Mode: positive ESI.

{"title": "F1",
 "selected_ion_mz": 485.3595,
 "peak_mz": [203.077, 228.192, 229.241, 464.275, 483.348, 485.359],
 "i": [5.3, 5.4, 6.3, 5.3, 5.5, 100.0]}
Tentative composition C29H50NaO4+. This ion alone may not settle the call. Observed at 8.4 min.

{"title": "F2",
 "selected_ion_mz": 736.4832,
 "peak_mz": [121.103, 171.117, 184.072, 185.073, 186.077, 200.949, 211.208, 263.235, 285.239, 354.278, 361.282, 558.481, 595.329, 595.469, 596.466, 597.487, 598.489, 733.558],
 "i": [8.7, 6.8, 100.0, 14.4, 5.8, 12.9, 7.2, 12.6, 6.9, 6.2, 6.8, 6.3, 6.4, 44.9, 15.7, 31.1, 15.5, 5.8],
 "label": ["C9H13+", "C13H15+", "C5H15NO4P+", "", "", "", "C14H27O+", "C18H31O+", "C17H33O3+", "", "", "", "", "", "", "C39H65O4+", "", ""]}
Tentative composition C41H71NO8P+. Class: Glycerophospholipids. Estimated probability 0.59. Observed at 8.4 min.

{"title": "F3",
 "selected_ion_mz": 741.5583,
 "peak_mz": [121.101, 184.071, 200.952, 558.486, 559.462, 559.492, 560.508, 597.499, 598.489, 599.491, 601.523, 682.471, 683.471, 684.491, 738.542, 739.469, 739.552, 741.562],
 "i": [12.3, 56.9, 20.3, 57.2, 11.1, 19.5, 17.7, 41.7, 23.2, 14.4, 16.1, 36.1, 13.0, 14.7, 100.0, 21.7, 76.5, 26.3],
 "label": ["C9H13+", "", "", "", "", "", "", "", "", "", "", "C36H70NNaO7P+ (C3H9N lost)", "C35H69N2NaO7P+ (C4H10 lost)", "C36H72NNaO7P+ (C3H7N lost)", "", "", "", ""]}
Tentative composition C39H79N2NaO7P+. A better scan would help confirm this. Estimated probability 0.53. Observed at 8.4 min.

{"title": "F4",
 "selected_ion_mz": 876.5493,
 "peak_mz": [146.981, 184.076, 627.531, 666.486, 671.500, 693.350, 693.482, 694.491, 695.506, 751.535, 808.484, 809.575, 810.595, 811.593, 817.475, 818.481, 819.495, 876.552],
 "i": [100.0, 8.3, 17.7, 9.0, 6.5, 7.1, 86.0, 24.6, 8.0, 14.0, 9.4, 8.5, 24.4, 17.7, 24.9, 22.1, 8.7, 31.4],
 "label": ["C2H5NaO4P+", "C12H10NO+", "", "", "", "C38H55NaO8P+", "", "", "", "", "C45H72NNaO8P+ (C5H8 lost)", "", "", "", "C47H71NaO8P+ (C3H9N lost)", "C46H70NNaO8P+ (C4H10 lost)", "C47H73NaO8P+ (C3H7N lost)", "C50H80NNaO8P+ precursor"]}
C50H80NNaO8P+; most likely C50H80NO8P as [M+Na]+. No structure assigned. Class: Glycerophospholipids. Estimated probability 0.76. Observed at 8.7 min.

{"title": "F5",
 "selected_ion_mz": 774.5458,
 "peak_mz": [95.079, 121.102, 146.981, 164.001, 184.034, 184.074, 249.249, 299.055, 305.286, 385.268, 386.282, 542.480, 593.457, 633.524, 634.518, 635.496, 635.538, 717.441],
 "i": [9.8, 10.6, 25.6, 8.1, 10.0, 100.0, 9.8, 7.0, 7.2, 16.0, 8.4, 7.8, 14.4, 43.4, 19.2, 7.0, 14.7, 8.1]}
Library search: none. Formula: undetermined. Losses from the precursor: C2H8NO4P to 633.524. By mass alone: 121.102 C9H13+. Observed at 9.0 min.

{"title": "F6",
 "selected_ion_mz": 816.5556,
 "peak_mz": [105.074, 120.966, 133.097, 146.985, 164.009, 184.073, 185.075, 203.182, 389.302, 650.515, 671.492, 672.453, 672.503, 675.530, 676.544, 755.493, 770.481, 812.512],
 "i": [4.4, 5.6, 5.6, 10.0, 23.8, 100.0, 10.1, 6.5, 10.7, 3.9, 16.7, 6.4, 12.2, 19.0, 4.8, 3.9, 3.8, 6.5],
 "label": ["", "", "", "C4H4O4P+", "C4H7NO4P+", "", "", "", "C25H41O3+", "", "", "", "", "", "", "", "", ""]}
Tentative composition C47H79NO8P+. Class: Glycerophospholipids. Estimated probability 0.76. Observed at 9.3 min.

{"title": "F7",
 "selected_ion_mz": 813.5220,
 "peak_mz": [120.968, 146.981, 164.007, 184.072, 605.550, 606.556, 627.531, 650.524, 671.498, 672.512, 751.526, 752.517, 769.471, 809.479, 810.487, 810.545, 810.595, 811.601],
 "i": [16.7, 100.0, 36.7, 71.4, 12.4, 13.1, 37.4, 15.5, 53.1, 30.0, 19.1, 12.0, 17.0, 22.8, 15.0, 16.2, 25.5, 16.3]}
Likely the lipid PE 40:7 (C45H76NO8P, [M+Na]+). The selected precursor is its M+1 isotope peak. Estimated probability 0.71. Observed at 9.4 min.

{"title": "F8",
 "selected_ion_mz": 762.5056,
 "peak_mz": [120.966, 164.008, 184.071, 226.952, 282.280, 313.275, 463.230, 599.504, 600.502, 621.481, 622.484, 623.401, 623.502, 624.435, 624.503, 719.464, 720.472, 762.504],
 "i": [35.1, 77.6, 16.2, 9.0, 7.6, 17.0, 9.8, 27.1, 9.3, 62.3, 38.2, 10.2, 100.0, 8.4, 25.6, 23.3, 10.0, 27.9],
 "label": ["", "C2H8NNaO4P+", "", "", "C18H36NO+", "C19H37O3+", "", "", "", "C39H66NaO4+", "", "", "", "", "", "C39H69NaO8P+ (C2H5N lost)", "", "C41H74NNaO8P+ precursor"]}
The ion is C41H74NNaO8P+. Estimated probability 0.92. Observed at 9.5 min.

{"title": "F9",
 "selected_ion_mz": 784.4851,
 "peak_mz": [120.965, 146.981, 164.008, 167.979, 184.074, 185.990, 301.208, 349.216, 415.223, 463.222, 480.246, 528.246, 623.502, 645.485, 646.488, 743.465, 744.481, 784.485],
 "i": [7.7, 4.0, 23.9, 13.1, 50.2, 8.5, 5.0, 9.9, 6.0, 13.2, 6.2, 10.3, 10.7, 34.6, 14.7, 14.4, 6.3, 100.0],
 "label": ["", "C2H5NaO4P+", "C2H8NNaO4P+", "", "", "", "", "", "", "", "", "C27H40NNaO6P+", "", "", "", "", "", "C43H72NNaO8P+ precursor"]}
Tentative composition C43H72NNaO8P+. Estimated probability 0.58. Observed at 9.8 min.

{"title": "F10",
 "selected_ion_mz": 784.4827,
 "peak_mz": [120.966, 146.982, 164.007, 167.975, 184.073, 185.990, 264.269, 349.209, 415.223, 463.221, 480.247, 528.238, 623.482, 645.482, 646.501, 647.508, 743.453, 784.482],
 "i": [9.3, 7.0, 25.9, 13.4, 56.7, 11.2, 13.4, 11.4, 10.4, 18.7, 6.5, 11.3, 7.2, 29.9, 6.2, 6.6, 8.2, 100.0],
 "label": ["", "C2H5NaO4P+", "C2H8NNaO4P+", "", "", "C4H6NNaO4P+", "C18H34N+", "", "", "", "", "", "", "", "", "", "C41H69NaO8P+ (C2H3N lost)", "C43H72NNaO8P+ precursor"]}
Tentative composition C43H72NNaO8P+. Estimated probability 0.58. Observed at 10.3 min.

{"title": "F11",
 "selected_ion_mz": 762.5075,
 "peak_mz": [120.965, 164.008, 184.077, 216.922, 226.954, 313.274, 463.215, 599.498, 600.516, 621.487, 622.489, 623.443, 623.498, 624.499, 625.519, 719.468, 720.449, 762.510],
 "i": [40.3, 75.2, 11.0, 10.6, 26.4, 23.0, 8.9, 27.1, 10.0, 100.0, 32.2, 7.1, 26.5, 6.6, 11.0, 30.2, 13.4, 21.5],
 "label": ["", "C2H8NNaO4P+", "C12H10NO+", "", "", "C19H37O3+", "", "", "", "", "", "", "", "", "C39H70NaO4+", "C39H69NaO8P+ (C2H5N lost)", "C38H68NNaO8P+ (C3H6 lost)", "C41H74NNaO8P+ precursor"]}
Tentative composition C41H74NNaO8P+. This ion alone may not settle the call. Estimated probability 0.88. Observed at 10.7 min.

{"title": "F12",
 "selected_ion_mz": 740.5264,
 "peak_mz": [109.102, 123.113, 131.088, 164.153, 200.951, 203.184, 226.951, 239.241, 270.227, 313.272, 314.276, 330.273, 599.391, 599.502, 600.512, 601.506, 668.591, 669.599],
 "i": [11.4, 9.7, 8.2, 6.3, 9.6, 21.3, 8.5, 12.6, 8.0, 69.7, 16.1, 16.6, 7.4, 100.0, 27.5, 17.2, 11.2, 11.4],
 "label": ["C8H13+", "", "", "", "", "", "", "", "", "C19H37O3+", "", "", "", "C39H67O4+", "", "", "", ""]}
C41H75NO8P+; most likely C41H74NO8P as [M+H]+. No structure assigned. Class: Glycerophospholipids. Estimated probability 0.83. Observed at 10.7 min.

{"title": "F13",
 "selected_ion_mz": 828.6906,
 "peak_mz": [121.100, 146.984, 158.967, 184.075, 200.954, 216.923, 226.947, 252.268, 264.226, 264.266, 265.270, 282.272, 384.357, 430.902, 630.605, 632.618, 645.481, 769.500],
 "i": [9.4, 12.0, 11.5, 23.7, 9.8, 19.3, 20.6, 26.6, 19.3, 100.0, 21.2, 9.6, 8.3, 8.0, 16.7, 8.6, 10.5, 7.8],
 "label": ["C9H13+", "", "", "C12H10NO+", "", "", "", "C17H34N+", "", "C18H34N+", "", "", "", "", "C38H80NO5+", "C45H78N+", "", ""]}
Likely the lipid HexCer 42:1;O3 (C48H93NO9, [M+H]+). Estimated probability 0.76. Observed at 11.0 min.

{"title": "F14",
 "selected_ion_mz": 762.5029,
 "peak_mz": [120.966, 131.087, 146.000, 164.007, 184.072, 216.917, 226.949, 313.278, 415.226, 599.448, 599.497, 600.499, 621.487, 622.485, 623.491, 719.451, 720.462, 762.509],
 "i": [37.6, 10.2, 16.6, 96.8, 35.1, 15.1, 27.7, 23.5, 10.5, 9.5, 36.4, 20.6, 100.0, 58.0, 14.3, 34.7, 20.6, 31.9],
 "label": ["", "C10H11+", "C4H5NO3P+", "", "C5H15NO4P+", "", "", "", "", "", "", "C38H66NO4+", "C41H65O4+", "", "", "", "C40H67NO8P+ (C3H6 lost)", "C43H73NO8P+ precursor"]}
Tentative composition C43H73NO8P+. A better scan would help confirm this. Estimated probability 0.75. Observed at 11.2 min.

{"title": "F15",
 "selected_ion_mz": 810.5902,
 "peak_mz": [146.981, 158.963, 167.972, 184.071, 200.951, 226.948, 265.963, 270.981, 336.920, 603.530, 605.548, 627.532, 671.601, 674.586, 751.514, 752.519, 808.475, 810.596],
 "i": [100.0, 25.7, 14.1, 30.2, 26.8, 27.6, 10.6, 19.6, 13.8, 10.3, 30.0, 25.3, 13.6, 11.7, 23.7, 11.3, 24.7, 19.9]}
Tentative composition C46H85NO8P+. Observed at 11.7 min.

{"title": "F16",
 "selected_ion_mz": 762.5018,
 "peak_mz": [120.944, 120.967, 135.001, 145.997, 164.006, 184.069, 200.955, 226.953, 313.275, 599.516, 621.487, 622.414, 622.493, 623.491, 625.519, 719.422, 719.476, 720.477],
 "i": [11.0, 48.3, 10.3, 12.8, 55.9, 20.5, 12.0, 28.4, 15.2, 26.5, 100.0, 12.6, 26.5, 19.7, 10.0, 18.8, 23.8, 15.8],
 "label": ["", "C2H2O4P+", "", "C2H6NNaO3P+", "", "", "C4H3NaO6P+", "", "C19H37O3+", "C36H72O4P+", "", "", "", "", "C39H70NaO4+", "", "", ""]}
Tentative composition C41H74NNaO8P+. Class: Glycerophospholipids. Estimated probability 0.76. Observed at 11.7 min.

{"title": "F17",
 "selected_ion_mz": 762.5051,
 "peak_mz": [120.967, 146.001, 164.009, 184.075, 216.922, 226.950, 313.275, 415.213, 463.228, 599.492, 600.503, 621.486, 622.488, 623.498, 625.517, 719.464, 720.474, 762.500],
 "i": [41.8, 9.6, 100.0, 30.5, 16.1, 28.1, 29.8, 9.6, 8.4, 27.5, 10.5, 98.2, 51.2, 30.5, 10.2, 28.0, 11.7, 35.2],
 "label": ["C2H2O4P+", "C4H5NO3P+", "", "", "", "", "C19H37O3+", "", "", "", "", "", "", "", "C39H70NaO4+", "C39H69NaO8P+ (C2H5N lost)", "", "C41H74NNaO8P+ precursor"]}
Tentative composition C41H74NNaO8P+. Class: Glycerophospholipids. A better scan would help confirm this. Estimated probability 0.70. Observed at 12.1 min.

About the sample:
Source given for the study: animalia
Mass spectrometer: maXis
Preparation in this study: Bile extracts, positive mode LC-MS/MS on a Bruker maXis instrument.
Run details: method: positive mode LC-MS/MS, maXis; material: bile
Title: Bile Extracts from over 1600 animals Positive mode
Tags: Bile Acids, Animals, Bile Salts
